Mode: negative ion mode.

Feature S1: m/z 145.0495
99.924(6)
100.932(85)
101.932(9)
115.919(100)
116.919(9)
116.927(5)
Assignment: Likely inorganic or metal-containing ion. The spectrum may be mixed. RT = 104 s Energy setting: 21.5.

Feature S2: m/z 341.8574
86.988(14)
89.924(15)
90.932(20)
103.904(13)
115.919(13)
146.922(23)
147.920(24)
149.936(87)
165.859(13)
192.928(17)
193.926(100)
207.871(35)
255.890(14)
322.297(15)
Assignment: Likely inorganic or metal-containing ion. RT = 105 s Energy setting: 21.5.

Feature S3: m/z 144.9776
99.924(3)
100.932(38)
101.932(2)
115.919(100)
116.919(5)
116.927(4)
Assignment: Likely inorganic or metal-containing ion. The spectrum may be mixed. RT = 105 s Energy setting: 21.5.

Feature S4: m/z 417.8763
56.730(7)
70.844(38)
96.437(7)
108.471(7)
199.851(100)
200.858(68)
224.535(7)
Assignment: Likely inorganic or metal-containing ion. RT = 105 s Energy setting: 21.5.

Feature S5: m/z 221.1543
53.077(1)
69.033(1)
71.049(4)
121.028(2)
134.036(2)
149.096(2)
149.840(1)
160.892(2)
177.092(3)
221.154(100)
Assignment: Tentative composition C14H21O2-. A better scan would help confirm this. RT = 105 s Energy setting: 21.5.

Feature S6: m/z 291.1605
79.952(5)
79.956(9)
121.028(12)
134.036(10) = C8H6O2-•
139.111(9)
141.127(25) = C9H17O-
144.844(5)
181.222(5)
225.887(4)
247.170(19) = C16H23O2- loss of CO2
291.161(100) = C17H23O4- precursor
Assignment: C17H23O4-; most likely C17H24O4 as [M-H]-. No structure assigned. A better scan would help confirm this. The spectrum may be mixed. RT = 106 s Energy setting: 21.5.
Candidates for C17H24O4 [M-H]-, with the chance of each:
monoisononyl phthalate, CC(C)CCCCCCOC(=O)c1ccccc1C(=O)O: 0.25
4-(6-methyloctoxycarbonyl)benzoic acid, CCC(C)CCCCCOC(=O)c1ccc(C(=O)O)cc1: 0.06
4-(7-methyloctoxycarbonyl)benzoic acid, CC(C)CCCCCCOC(=O)c1ccc(C(=O)O)cc1: 0.04
4-[(2R)-2-methyloctoxy]carbonylbenzoic acid, CCCCCCC(C)COC(=O)c1ccc(C(=O)O)cc1: 0.03
4-nonoxycarbonylbenzoic acid, CCCCCCCCCOC(=O)c1ccc(C(=O)O)cc1: 0.03
not listed: 0.59

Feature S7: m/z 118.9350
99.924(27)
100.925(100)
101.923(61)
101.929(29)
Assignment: Likely inorganic or metal-containing ion. A better scan would help confirm this. The spectrum may be mixed. RT = 106 s Energy setting: 21.5.

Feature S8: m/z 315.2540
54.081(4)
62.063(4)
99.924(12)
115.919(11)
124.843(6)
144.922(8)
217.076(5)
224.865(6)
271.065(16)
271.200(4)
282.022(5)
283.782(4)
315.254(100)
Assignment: Tentative composition C18H35O4-. A better scan would help confirm this. RT = 106 s Energy setting: 21.5.

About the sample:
Source: Solanum lycopersicum
MS platform: Thermo Q Exactive Plus Orbitrap
This injection: method: C30 reversed phase, negative mode; material: roots; treatment: control (no waterlogging); strain: Moneymaker; extract: isopropanol/chloroform/methanol lipid extraction; chromatography: Reversed phase; Thermo Accucore C30 (150 x 2.1mm,2.6um)
Data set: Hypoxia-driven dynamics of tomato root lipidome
